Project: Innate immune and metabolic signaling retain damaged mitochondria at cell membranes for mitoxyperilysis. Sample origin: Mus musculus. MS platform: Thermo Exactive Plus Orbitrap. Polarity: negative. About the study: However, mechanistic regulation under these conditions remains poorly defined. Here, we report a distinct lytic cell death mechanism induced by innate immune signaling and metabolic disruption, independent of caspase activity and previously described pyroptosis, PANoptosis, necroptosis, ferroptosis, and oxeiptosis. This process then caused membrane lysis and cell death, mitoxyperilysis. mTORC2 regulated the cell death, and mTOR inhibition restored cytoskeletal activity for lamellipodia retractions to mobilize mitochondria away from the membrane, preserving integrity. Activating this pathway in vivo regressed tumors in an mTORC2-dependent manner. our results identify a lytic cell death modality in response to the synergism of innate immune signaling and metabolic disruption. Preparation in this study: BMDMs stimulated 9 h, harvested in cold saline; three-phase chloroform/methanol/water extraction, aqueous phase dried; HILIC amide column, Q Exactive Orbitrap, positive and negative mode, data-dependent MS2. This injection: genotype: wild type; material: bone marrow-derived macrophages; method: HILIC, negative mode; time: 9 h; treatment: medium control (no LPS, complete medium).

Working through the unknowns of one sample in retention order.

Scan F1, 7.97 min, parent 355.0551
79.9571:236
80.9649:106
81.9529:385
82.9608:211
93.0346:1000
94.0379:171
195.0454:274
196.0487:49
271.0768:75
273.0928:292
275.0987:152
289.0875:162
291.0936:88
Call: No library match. No formula scored well. Fragments with one fitting formula: 93.0346 C6H5O-. Possible markers: 93.0346 (phenolate). The spectrum may be mixed.

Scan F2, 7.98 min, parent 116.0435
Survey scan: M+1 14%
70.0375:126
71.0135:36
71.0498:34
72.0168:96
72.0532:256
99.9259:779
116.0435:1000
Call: Composition C5H7O3-; not identified further. The selected precursor is its M+1 isotope peak.

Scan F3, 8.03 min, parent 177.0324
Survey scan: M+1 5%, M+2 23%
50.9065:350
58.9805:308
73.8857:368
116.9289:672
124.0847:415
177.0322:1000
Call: Likely inorganic or metal-containing ion. (p = 0.65)
